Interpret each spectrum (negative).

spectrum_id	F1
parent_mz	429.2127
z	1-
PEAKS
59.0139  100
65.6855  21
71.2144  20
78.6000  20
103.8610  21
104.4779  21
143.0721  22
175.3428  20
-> Tentative composition C21H33O9-. A better scan would help confirm this. Much of the strong signal is not assigned to this ion. The spectrum may be mixed. RT 127 s. Energy setting: 30.

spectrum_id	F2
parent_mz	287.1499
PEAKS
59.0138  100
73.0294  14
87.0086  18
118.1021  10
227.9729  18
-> Tentative composition C14H23O6-. The spectrum may be mixed. RT 127 s. Energy setting: 30.
Peak assignments: 87.0086 C3H3O3-; 73.0294 C3H5O2-; 59.0138 C2H3O2-

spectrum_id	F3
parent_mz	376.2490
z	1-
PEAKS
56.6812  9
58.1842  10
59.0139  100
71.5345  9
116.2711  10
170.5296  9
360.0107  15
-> Tentative composition C22H34NO4-. A better scan would help confirm this. RT 126 s. Energy setting: 30.
Peak assignments: 59.0139 C2H3O2-

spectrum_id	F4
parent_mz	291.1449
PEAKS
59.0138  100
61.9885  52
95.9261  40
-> Tentative composition C13H23O7-. Another ion of the same compound would help confirm this. The spectrum may be mixed. RT 127 s. Energy setting: 30.
Peak assignments: 59.0138 C2H3O2-

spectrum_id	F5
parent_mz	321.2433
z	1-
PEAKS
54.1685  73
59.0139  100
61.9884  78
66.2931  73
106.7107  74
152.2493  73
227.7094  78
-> Tentative composition C20H33O3-. Much of the strong signal is not assigned to this ion. RT 127 s. Energy setting: 30.

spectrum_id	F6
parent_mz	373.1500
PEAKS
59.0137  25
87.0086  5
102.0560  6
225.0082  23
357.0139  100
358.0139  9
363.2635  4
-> Tentative composition C17H25O9-. Another ion of the same compound would help confirm this. Much of the strong signal is not assigned to this ion. The spectrum may be mixed. RT 127 s. Energy setting: 30.

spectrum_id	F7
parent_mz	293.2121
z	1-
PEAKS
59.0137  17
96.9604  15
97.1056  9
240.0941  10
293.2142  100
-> Tentative composition C18H29O3-. The spectrum may be mixed. RT 126 s. Energy setting: 30.

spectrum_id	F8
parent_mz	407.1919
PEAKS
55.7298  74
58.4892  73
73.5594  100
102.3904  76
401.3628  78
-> Composition C18H31O10-; not identified further. A better scan would help confirm this. Much of the strong signal is not assigned to this ion. RT 127 s. Energy setting: 30.

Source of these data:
Sample origin: Caenorhabditis elegans
MS platform: Thermo Orbitrap ID-X Tribrid
Study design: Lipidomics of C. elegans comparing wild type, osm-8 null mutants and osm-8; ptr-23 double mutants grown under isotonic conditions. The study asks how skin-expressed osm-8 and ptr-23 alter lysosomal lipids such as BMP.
This injection: time: day 1 adult; method: negative mode lipidomics, C18; genotype: wild type; medium: NGM plates with OP50, 51 mM NaCl; material: whole worms (day 1 adults)
Data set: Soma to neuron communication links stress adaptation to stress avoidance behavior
